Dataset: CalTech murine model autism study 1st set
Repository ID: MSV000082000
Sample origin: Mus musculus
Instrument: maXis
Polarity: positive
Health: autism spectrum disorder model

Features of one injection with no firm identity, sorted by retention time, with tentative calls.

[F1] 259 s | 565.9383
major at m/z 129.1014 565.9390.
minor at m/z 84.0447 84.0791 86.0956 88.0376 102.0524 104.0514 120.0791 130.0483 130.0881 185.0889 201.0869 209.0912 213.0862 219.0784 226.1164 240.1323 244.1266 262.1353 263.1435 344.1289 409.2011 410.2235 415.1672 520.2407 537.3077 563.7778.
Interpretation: Fragments with one fitting formula: 88.0376 C3H6NO2+, 86.0956 C5H12N+, 84.0791 C5H10N+, 84.0447 C4H6NO+. Commonly read as 86.0956 (leucine or isoleucine immonium), 84.0791 (lysine or pipecolate immonium), 84.0447 (glutamate or glutamine fragment), though other structures fit. No formula scored well. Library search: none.

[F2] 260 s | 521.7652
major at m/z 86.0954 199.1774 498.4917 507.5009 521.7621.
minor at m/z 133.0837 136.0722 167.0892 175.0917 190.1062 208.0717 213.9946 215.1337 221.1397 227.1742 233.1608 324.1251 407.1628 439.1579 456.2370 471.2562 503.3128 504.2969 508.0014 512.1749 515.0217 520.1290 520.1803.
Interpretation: Fragments with one fitting formula: 86.0954 C5H12N+. Commonly read as 86.0954 (leucine or isoleucine immonium), though other structures fit. No formula scored well. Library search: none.

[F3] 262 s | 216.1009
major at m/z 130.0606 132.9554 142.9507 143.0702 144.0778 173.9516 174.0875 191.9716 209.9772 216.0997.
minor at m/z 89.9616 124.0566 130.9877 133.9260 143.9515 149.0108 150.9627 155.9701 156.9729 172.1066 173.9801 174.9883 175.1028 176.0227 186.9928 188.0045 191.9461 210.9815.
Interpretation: Best ion formula, uncertain: C13H14NO2+. Much of the strong signal is not assigned to this ion.

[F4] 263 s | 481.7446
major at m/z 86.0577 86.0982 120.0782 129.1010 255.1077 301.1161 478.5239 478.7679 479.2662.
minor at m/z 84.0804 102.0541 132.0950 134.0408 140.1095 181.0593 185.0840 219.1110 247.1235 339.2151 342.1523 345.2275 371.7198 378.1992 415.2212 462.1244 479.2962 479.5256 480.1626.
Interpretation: Fragments with one fitting formula: 102.0541 C4H8NO2+, 84.0804 C5H10N+. Commonly read as 84.0804 (lysine or pipecolate immonium), though other structures fit. No formula scored well. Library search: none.

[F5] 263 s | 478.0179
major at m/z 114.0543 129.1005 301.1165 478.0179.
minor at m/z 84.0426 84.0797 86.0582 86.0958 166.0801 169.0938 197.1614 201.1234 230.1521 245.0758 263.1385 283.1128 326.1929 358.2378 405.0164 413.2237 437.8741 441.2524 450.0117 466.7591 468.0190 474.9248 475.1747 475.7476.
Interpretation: Fragments with one fitting formula: 114.0543 C5H8NO2+, 86.0958 C5H12N+, 84.0797 C5H10N+. Commonly read as 86.0958 (leucine or isoleucine immonium), 84.0797 (lysine or pipecolate immonium), though other structures fit. No formula scored well. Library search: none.

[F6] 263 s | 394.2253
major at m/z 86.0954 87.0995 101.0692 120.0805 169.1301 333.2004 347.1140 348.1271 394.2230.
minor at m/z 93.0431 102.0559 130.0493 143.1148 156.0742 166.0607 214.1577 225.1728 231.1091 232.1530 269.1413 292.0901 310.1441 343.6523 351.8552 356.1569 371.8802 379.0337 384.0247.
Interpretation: Fragments with one fitting formula: 130.0493 C5H8NO3+, 120.0805 C8H10N+, 101.0692 C4H9N2O+, 86.0954 C5H12N+. Commonly read as 120.0805 (phenylalanine immonium), 86.0954 (leucine or isoleucine immonium), though other structures fit. No formula scored well. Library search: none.

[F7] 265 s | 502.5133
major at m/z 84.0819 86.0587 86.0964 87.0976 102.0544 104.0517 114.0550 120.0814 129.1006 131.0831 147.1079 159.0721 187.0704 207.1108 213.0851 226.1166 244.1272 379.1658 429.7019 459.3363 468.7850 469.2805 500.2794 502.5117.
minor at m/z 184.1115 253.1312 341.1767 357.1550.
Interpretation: Fragments with one fitting formula: 114.0550 C5H8NO2+, 102.0544 C4H8NO2+, 86.0964 C5H12N+, 86.0587 C4H8NO+. Commonly read as 86.0964 (leucine or isoleucine immonium), though other structures fit. No formula scored well. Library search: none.

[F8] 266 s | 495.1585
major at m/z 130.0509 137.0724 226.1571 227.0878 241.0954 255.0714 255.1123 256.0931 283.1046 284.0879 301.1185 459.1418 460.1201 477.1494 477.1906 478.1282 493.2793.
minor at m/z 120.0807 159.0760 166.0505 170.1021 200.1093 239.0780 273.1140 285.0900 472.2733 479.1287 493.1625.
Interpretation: Losses from the precursor: NH3 to 478.1282, H2O + NH3 to 460.1201. Fragments with one fitting formula: 120.0807 C8H10N+. Commonly read as 120.0807 (phenylalanine immonium), though other structures fit. No formula scored well. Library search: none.
